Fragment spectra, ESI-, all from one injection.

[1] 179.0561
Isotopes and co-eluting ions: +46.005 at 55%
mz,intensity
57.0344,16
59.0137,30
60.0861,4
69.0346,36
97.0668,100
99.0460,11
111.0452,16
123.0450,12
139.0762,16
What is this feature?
Best ion formula, uncertain: C6H11O6-. tR 3.3 min. Energy setting: 40.

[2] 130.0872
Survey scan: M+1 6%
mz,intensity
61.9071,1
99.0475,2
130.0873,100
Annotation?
Best ion formula, uncertain: C6H12NO2-. A better scan would help confirm this. tR 2.7 min. Energy setting: 40.

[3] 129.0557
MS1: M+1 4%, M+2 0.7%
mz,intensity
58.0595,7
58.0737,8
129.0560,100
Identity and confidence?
Best ion formula, uncertain: C6H9O3-. A better scan would help confirm this. tR 4.1 min. Energy setting: 40.

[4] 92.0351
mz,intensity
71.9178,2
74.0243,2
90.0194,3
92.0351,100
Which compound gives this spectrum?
Best ion formula, uncertain: C2H6NO3-. tR 3.3 min. Energy setting: 40.

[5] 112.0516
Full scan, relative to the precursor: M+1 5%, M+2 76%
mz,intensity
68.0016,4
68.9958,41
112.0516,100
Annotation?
Best ion formula, uncertain: C4H6N3O-. A better scan would help confirm this. tR 3.8 min. Energy setting: 40.

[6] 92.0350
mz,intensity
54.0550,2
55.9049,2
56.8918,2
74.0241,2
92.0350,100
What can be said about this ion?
Best ion formula, uncertain: C2H6NO3-. A better scan would help confirm this. tR 3.5 min. Energy setting: 40.

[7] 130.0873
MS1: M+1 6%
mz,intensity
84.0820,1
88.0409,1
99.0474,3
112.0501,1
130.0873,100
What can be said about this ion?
Ion formula C6H12NO2-; adduct and structure open. tR 3.8 min. Energy setting: 40.

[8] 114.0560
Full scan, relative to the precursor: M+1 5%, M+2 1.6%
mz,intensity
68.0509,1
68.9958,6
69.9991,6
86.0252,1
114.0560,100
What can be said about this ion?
Ion formula C5H8NO2-; adduct and structure open. A better scan would help confirm this. tR 3.9 min. Energy setting: 40.

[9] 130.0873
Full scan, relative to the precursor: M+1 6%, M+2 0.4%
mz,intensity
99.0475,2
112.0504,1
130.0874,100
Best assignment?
Best ion formula, uncertain: C6H12NO2-. tR 3.2 min. Energy setting: 40.

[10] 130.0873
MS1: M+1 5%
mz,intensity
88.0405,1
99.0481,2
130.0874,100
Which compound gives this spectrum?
Ion formula C6H12NO2-; adduct and structure open. tR 3.1 min. Energy setting: 40.

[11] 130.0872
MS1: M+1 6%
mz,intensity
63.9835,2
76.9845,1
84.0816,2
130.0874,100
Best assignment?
Ion formula C6H12NO2-; adduct and structure open. tR 2.3 min. Energy setting: 40.

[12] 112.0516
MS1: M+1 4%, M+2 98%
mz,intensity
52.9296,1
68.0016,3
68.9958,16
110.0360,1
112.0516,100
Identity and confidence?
Best ion formula, uncertain: C4H6N3O-. tR 4.0 min. Energy setting: 40.

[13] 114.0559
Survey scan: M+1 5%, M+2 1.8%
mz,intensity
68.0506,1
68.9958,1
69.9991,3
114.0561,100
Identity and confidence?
Ion formula C5H8NO2-; adduct and structure open. tR 4.1 min. Energy setting: 40.

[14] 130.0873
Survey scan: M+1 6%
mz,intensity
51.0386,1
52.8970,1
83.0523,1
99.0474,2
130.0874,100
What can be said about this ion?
Ion formula C6H12NO2-; adduct and structure open. tR 3.4 min. Energy setting: 40.

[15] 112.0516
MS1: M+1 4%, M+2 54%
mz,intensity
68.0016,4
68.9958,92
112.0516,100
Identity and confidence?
Best ion formula, uncertain: C4H6N3O-. tR 3.5 min. Energy setting: 40.

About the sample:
Organism: Mus musculus
Instrument: Thermo Q Exactive Orbitrap
Study design: Mouse embryonic stem cell derived eye organoids were analysed by LC-MS/MS without isotopic labeling to document the natural abundance of isotopic carbons in metabolites. Three biologically independent samples were collected with no treatment.
Sample: genotype: wild type; material: embryonic stem cell derived eye organoids; treatment: none (no isotopic labeling); extract: 80% methanol; strain: Rx-GFP knock-in EB5 embryonic stem cell line
Data set: Natural abundance of isotopic metabolite detection in mouse eye orgnaoids.
